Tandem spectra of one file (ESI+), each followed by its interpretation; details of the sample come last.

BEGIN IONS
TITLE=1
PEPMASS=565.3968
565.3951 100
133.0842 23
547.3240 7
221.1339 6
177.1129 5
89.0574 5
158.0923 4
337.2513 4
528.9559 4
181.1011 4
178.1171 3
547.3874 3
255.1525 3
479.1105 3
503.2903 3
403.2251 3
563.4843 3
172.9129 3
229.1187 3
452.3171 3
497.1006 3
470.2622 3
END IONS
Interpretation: Precursor loses H2O to 547.3874. Small ions: 89.0574 C4H9O2+. Often a marker: 89.0574 (polyethylene glycol unit); isomers are possible. Formula candidates: C30H53N4O6+ (64% of fragment height). It comes off at 4.0 min.

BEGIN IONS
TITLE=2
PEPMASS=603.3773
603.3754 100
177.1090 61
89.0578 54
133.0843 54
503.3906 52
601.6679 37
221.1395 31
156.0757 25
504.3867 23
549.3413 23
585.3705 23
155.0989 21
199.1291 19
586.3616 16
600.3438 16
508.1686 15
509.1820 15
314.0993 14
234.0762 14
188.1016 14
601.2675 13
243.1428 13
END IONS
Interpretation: Precursor loses 3 H2O to 549.3413. Small ions: 89.0578 C4H9O2+. Often a marker: 89.0578 (polyethylene glycol unit); isomers are possible. Formula candidates: C30H55N2O10+ (70% of fragment height). It comes off at 4.0 min.

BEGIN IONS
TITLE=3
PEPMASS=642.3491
412.2822 100 C26H38NO3+
466.3156 86 C26H44NO6+
430.2926 82 C26H40NO4+
448.3030 62 C26H42NO5+
337.2537 40
431.3024 34
413.2873 34
319.2397 21 C24H31+
449.3127 20 C23H45O8+
209.1322 17 C16H17+
467.3231 16 C23H47O9+
468.3239 16 C26H46NO6+
588.3116 13 C32H46NO9+
624.3350 12 C32H50NO11+
466.2686 10
227.1439 10 C16H19O+
133.0838 9 C6H13O3+
213.1654 8
606.3292 8 C32H48NO10+
607.3429 8
89.0602 8 C4H9O2+
185.1348 7
END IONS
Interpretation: Tentatively CC(CCC(=O)NCC(=O)O)C1CCC2C3C(O)CC4CC(OC5OC(C(=O)O)C(O)C(O)C5O)CCC4(C)C3CC(O)C12C or a related isomer (C32H51NO12, [M+H]+). Likely class: Steroids and steroid derivatives. It comes off at 4.1 min.
Chance of each structure for C32H51NO12 [M+H]+: CC(CCC(=O)NCC(=O)O)C1CCC2C3C(O)CC4CC(OC5OC(C(=O)O)C(O)C(O)C5O)CCC4(C)C3CC(O)C12C 0.34 | CC(CCC(=O)NCC(=O)O)C1CCC2C3CCC4CC(OC5OC(C(=O)O)C(O)C(O)C5O)CC(O)C4(C)C3CC(O)C12C 0.08 | something else 0.58

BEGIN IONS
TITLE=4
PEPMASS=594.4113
594.4117 100 precursor
133.0849 25
558.3859 13 C32H52N3O5+
89.0585 11
540.3811 11
177.1103 11
124.0819 10
155.1012 8
129.0990 8
337.2561 7 C17H37O6+
204.1358 7 C13H18NO+
199.1236 5 C13H15N2+
113.0573 5
147.1104 5 C6H15N2O2+
87.0448 5 C4H7O2+
146.0923 4 C5H12N3O2+
145.1009 4 C11H13+
542.3743 4 C28H52N3O7+
229.1602 4
576.4026 4 C32H54N3O6+
359.1292 4
161.1174 3 C8H17O3+
END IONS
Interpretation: Ion formula probably C32H56N3O7+. It comes off at 4.1 min.
Chance of each structure for C32H55N3O7 [M+H]+: CC(CCC(=O)NCC(=O)NCCCCC(N)C(=O)O)C1CCC2C3C(O)CC4CC(O)CCC4(C)C3CC(O)C12C 0.26 | CC(CCC(=O)NCC(=O)NC(CCCCN)C(=O)O)C1CCC2C3C(O)CC4CC(O)CCC4(C)C3CC(O)C12C 0.18 | something else 0.56

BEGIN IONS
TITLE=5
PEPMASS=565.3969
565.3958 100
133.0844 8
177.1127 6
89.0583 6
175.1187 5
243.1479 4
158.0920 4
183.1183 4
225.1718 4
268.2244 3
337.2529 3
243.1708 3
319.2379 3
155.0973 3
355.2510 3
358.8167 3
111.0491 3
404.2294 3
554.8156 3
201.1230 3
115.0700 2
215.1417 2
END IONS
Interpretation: Small ions: 89.0583 C4H9O2+. Often a marker: 89.0583 (polyethylene glycol unit); isomers are possible. It comes off at 4.1 min.

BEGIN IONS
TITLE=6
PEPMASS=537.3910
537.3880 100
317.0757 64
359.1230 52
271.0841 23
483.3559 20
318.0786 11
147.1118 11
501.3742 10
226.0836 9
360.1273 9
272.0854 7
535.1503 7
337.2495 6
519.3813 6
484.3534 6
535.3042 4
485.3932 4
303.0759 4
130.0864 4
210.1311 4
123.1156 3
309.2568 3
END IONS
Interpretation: Composition C30H53N2O6+; not identified further. A better scan would help confirm this. It comes off at 4.1 min.

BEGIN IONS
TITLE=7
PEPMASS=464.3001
464.3006 100 precursor
446.2897 75 C26H40NO5+
412.2830 49
353.2474 39 C24H33O2+
428.2776 34 C26H38NO4+
335.2408 32 C17H35O6+
430.2939 32
447.2914 17
243.1406 15
213.1623 14 C16H21+
413.2895 14
410.2620 13
429.2810 12
307.2420 11
431.2962 11
354.2478 10
133.0998 8 C10H13+
371.2583 8 C24H35O3+
389.2662 8 C24H37O4+
227.1429 8 C16H19O+
448.3040 7
89.0585 7
END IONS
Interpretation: Ion C26H42NO6+, likely [M+H]+ of C26H41NO6; structure open. Likely class: Steroids and steroid derivatives. It comes off at 4.1 min.
Chance of each structure for C26H41NO6 [M+H]+: CC(CCC(=O)NCC(=O)O)C1CCC2C3C(O)CC4CC(O)CCC4(C)C3CC(=O)C12C (in silico) 0.17 | something else 0.83

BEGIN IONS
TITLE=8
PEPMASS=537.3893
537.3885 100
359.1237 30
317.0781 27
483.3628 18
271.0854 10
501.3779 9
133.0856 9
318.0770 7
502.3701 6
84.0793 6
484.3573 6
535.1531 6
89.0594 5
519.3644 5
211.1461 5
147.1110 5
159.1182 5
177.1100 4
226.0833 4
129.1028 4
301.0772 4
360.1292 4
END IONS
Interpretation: Composition C30H53N2O6+; not identified further. A better scan would help confirm this. It comes off at 4.1 min.

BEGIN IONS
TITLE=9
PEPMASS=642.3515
412.2817 100 C26H38NO3+
133.0840 50 C6H13O3+
337.2531 40
430.2896 38 C26H40NO4+
413.2874 26
177.1100 24 C8H17O4+
89.0574 22 C4H9O2+
448.3101 20
466.3130 19 C26H44NO6+
227.1410 15 C16H19O+
467.3185 14 C23H47O9+
146.0918 13
319.2454 12 C17H35O5+
636.7250 12
145.1001 11 C11H13+
237.1588 11
338.2556 11
213.1647 10 C16H21+
295.2422 10 C22H31+
199.1453 9 C15H19+
87.0444 9 C4H7O2+
431.2924 9
END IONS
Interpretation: Ion formula probably C32H52NO12+. It comes off at 4.1 min.
Chance of each structure for C32H51NO12 [M+H]+: CC(CCC(=O)NCC(=O)O)C1CCC2C3C(O)CC4CC(OC5OC(C(=O)O)C(O)C(O)C5O)CCC4(C)C3CC(O)C12C 0.38 | CC(CCC(=O)NCC(=O)O)C1CCC2C3CCC4CC(OC5OC(C(=O)O)C(O)C(O)C5O)CC(O)C4(C)C3CC(O)C12C 0.04 | something else 0.58

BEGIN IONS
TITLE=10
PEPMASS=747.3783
355.2611 100 C24H35O2+
373.2711 65 C24H37O3+
356.2664 35
391.2899 29
213.1617 24 C16H21+
675.3387 20 C36H51O12+
374.2726 18
147.1134 15
475.1762 15 C21H31O12+
745.4197 14
513.3019 14 C27H45O9+
300.1310 13
331.2012 13 C24H27O+
380.1685 12
212.9821 12
695.7684 12
299.1387 12 C22H19O+
323.9923 12
718.3992 12
717.9240 11
682.0063 11
103.0423 11
END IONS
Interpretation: Ion formula probably C36H59O16+. It comes off at 4.1 min.

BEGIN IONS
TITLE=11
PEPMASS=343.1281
301.0805 100 C15H13N2O5+
343.1287 78 precursor
255.0874 31
302.0832 23
254.0793 15 C15H12NO3+
226.0875 14
210.0913 10 C14H12NO+
284.0790 9
253.0722 8
227.0890 7
283.0697 7 C15H11N2O4+
183.1025 5
182.0975 5
211.0961 4
212.0689 4
256.0918 4
180.0788 4
287.0780 4
168.0780 3
209.0781 3
238.0762 3
198.0863 2
END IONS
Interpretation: Ion C18H19N2O5+, likely [M+H]+ of C18H18N2O5; structure open. It comes off at 4.2 min.

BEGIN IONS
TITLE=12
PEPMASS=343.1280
301.0808 100 C15H13N2O5+
343.1283 68 precursor
255.0867 39
254.0793 15 C15H12NO3+
302.0874 15
210.0905 11 C14H12NO+
226.0863 10 C14H12NO2+
168.0804 7 C12H10N+
182.0979 6
283.0703 6 C15H11N2O4+
227.0870 6
209.0762 5
236.0679 4 C15H10NO2+
284.0842 4
287.0740 4
183.1009 3
212.0696 3
253.0761 3
256.0857 3
211.0977 3
240.0666 2
171.1018 2
END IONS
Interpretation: Ion C18H19N2O5+, likely [M+H]+ of C18H18N2O5; structure open. It comes off at 4.2 min.

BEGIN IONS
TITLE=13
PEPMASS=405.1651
301.0817 100 C15H13N2O5+
343.1270 86 C18H19N2O5+
345.1090 40 C17H17N2O6+
254.0810 29 C15H12NO3+
255.0913 21 C18H11N2+
344.1329 18
302.0851 16
168.0810 12 C12H10N+
210.0913 8 C14H12NO+
227.0999 7 C10H15N2O4+
183.1001 7 C10H15O3+
226.0874 6
284.0822 6
181.0890 6
256.0880 6
240.0757 4
209.0828 4
180.0772 4
346.1148 4
253.0751 4
320.1027 4
167.0730 4
END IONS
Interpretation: Ion C20H25N2O7+, likely [M+H]+ of C20H24N2O7; structure open. Likely class: Benzene and substituted derivatives. It comes off at 4.2 min.
Chance of each structure for C20H24N2O7 [M+H]+: CC1=C(C(=O)OCCO)C(c2cccc([N+](=O)[O-])c2)C(C(=O)OC(C)C)=C(C)N1 0.18 | CCCOC(=O)C1=C(C)NC(C)=C(C(=O)OCCO)C1c1cccc([N+](=O)[O-])c1 (in silico) 0.03 | something else 0.79

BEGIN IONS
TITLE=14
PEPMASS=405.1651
343.1265 100 C18H19N2O5+
301.0821 82 C15H13N2O5+
345.1065 43 C17H17N2O6+
255.0857 36 C12H15O6+
226.0863 15 C14H12NO2+
344.1199 14
302.0887 13
254.0773 12 C15H12NO3+
89.0580 11 C4H9O2+
217.0721 10
382.4117 9
283.1531 9
314.1277 8
240.1299 8
389.4118 8
256.0937 7 C15H14NO3+
210.0956 7 C7H16NO6+
310.0291 7
191.0870 6
298.1036 6 C17H16NO4+
330.1595 6
253.0736 6
END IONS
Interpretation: Ion C20H25N2O7+, likely [M+H]+ of C20H24N2O7; structure open. Likely class: Benzene and substituted derivatives. It comes off at 4.2 min.
Chance of each structure for C20H24N2O7 [M+H]+: CC1=C(C(=O)OCCO)C(c2cccc([N+](=O)[O-])c2)C(C(=O)OC(C)C)=C(C)N1 0.18 | CCCOC(=O)C1=C(C)NC(C)=C(C(=O)OCCO)C1c1cccc([N+](=O)[O-])c1 (in silico) 0.03 | something else 0.79

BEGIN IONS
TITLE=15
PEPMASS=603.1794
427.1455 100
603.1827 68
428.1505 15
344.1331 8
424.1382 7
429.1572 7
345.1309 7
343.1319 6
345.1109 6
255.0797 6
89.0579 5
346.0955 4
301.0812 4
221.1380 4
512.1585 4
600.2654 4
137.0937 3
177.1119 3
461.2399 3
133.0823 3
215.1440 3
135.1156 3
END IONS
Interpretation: Precursor loses C6H8O6 to 427.1455. Small ions: 89.0579 C4H9O2+. It comes off at 4.2 min.

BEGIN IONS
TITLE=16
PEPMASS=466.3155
430.2949 100 C26H40NO4+
412.2791 59 C26H38NO3+
431.2955 51
448.3076 30 C26H42NO5+
337.2522 30
422.1320 24
158.0791 23 C7H12NO3+
413.2927 23
315.0954 21
159.1155 19 C12H15+
227.1427 16 C16H19O+
316.0969 14
319.2433 14
213.1591 14
356.2557 14 C23H34NO2+
446.2833 13
355.2588 12 C24H35O2+
173.1314 12 C13H17+
428.2783 11
410.2666 10
161.1280 9
226.1434 9 C12H20NO3+
END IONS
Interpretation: Tentatively glycohyocholic acid, CC(CCC(=O)NCC(=O)O)C1CCC2C3C(O)C(O)C4CC(O)CCC4(C)C3CCC12C or a related isomer (C26H43NO6, [M+H]+). Likely class: Steroids and steroid derivatives. It comes off at 4.2 min.

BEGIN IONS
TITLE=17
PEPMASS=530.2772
414.2992 100 C23H44NO3S+
415.3056 33 C23H43O6+
432.3109 23 C26H42NO4+
339.2649 17 C24H35O+
321.2615 9
416.3062 9
76.0385 8 C2H6NO2+
159.1143 8 C12H15+
135.1163 7 C10H15+
201.1613 6 C15H21+
147.1119 5
229.1985 4 C14H29S+
433.3188 4
177.1249 4 C12H17O+
158.0820 4
197.1320 4
418.8615 4
527.2950 4
89.0599 3
252.1600 3
402.6529 3
145.1010 3
END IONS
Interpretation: [M+H]+ of C26H43NO8S; probably glycodeoxycholic acid 3-sulfate, CC(CCC(=O)NCC(=O)O)C1CCC2C3CCC4CC(OS(=O)(=O)O)CCC4(C)C3CC(O)C12C or a near isomer. Likely class: Steroids and steroid derivatives. It comes off at 4.2 min.
Chance of each structure for C26H43NO8S [M+H]+: glycodeoxycholic acid 3-sulfate, CC(CCC(=O)NCC(=O)O)C1CCC2C3CCC4CC(OS(=O)(=O)O)CCC4(C)C3CC(O)C12C 0.36 | CC(CCC(=O)NCC(=O)O)C1CCC2C3C(O)CC4CC(OS(=O)(=O)O)CCC4(C)C3CCC12C 0.08 | glycochenodeoxycholic acid 7-sulfate, CC(CCC(=O)NCC(=O)O)C1CCC2C3C(OS(=O)(=O)O)CC4CC(O)CCC4(C)C3CCC12C 0.05 | something else 0.51

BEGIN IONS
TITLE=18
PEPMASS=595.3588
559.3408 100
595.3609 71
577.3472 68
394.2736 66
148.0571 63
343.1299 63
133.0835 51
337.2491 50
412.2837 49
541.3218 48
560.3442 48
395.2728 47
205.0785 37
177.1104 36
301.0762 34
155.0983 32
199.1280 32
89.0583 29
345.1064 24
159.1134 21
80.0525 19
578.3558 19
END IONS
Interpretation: Precursor loses H2O to 577.3472, 3 H2O to 541.3218. Small ions: 89.0583 C4H9O2+. Often a marker: 89.0583 (polyethylene glycol unit); isomers are possible. It comes off at 4.2 min.

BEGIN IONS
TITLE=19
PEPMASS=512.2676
76.0383 100 C2H6NO2+
512.2685 63 precursor
339.2677 51
414.2965 47 C26H40NO3+
159.1159 22 C12H15+
145.0968 19
89.0558 16
177.1092 16
85.0641 15 C5H9O+
414.2551 14
173.1301 12 C13H17+
227.1847 11
321.2571 11
163.1474 10 C12H19+
340.2711 10
509.2341 10
239.1832 9 C15H27S+
157.0995 9 C12H13+
215.1755 9 C16H23+
185.1319 9 C14H17+
143.0853 9 C11H11+
281.2239 9 C21H29+
END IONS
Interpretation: Ion formula probably C26H42NO7S+. A better scan would help confirm this. It comes off at 4.2 min.
Chance of each structure: CC(CCC(=O)NCC(=O)O)C1CCC2C3CC=C4CC(OS(=O)(=O)O)CCC4(C)C3CCC12C as [M+H]+ 0.07 | CC(CCC(=O)NCC(=O)O)C1CCC2C3C(O)CC4CC(OS(=O)(=O)O)CCC4(C)C3CCC12C as [M+H-H2O]+ 0.04 | glycodeoxycholic acid 3-sulfate, CC(CCC(=O)NCC(=O)O)C1CCC2C3CCC4CC(OS(=O)(=O)O)CCC4(C)C3CC(O)C12C as [M+H-H2O]+ 0.03 | something else 0.86

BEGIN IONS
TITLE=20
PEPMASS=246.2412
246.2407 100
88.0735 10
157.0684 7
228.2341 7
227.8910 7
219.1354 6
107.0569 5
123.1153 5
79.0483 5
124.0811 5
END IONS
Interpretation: Ion formula probably C14H32NO2+. It comes off at 4.2 min.

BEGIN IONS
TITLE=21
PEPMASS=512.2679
512.2684 100 precursor
76.0374 90 C2H6NO2+
414.2987 49 C26H40NO3+
339.2657 48
311.2738 21
161.1312 13 C12H17+
321.2581 13
159.1150 13 C12H15+
131.0854 12 C10H11+
119.0825 12
437.2367 11
157.1010 11 C12H13+
227.1876 11
340.2688 11
165.0886 10 C10H13O2+
415.3128 9
145.1034 8 C8H17S+
322.2569 8
414.2431 7
419.2201 7 C24H35O4S+
95.0835 7 C7H11+
171.1208 7 C10H19S+
END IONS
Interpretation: Ion C26H42NO7S+, likely [M+H]+ of C26H41NO7S; structure open. Likely class: Steroids and steroid derivatives. It comes off at 4.3 min.
Chance of each structure: CC(CCC(=O)NCC(=O)O)C1CCC2C3CC=C4CC(OS(=O)(=O)O)CCC4(C)C3CCC12C as [M+H]+ 0.40 | CC(CCC(=O)NCC(=O)O)C1CCC2C3C(O)CC4CC(OS(=O)(=O)O)CCC4(C)C3CCC12C as [M+H-H2O]+ 0.07 | something else 0.53

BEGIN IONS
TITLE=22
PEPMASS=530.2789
414.3003 100 C23H44NO3S+
415.3032 41
432.3099 17 C26H42NO4+
339.2681 15
321.2548 8 C24H33+
416.3026 7
147.1166 6 C11H15+
215.1773 6 C16H23+
159.1166 5 C12H15+
76.0371 5 C2H6NO2+
433.3051 4
135.1164 4 C10H15+
163.1485 4
133.1009 4
177.1248 4
340.2717 3
213.1584 3
158.0785 3
189.1552 3
161.1336 3
79.0542 2
434.3112 2
END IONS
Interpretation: [M+H]+ of C26H43NO8S; probably glycodeoxycholic acid 3-sulfate, CC(CCC(=O)NCC(=O)O)C1CCC2C3CCC4CC(OS(=O)(=O)O)CCC4(C)C3CC(O)C12C or a near isomer. Likely class: Steroids and steroid derivatives. It comes off at 4.3 min.
Chance of each structure for C26H43NO8S [M+H]+: glycodeoxycholic acid 3-sulfate, CC(CCC(=O)NCC(=O)O)C1CCC2C3CCC4CC(OS(=O)(=O)O)CCC4(C)C3CC(O)C12C 0.37 | CC(CCC(=O)NCC(=O)O)C1CCC2C3C(O)CC4CC(OS(=O)(=O)O)CCC4(C)C3CCC12C 0.08 | glycochenodeoxycholic acid 7-sulfate, CC(CCC(=O)NCC(=O)O)C1CCC2C3C(OS(=O)(=O)O)CC4CC(O)CCC4(C)C3CCC12C 0.05 | something else 0.50

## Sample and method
Source: Homo sapiens
MS platform: maXis impact HD
Material: stool (fecal swab)
Extract: 90% ethanol-water
Method: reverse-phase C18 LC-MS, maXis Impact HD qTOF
Title: American Gut Phase 1 - Metabolomics
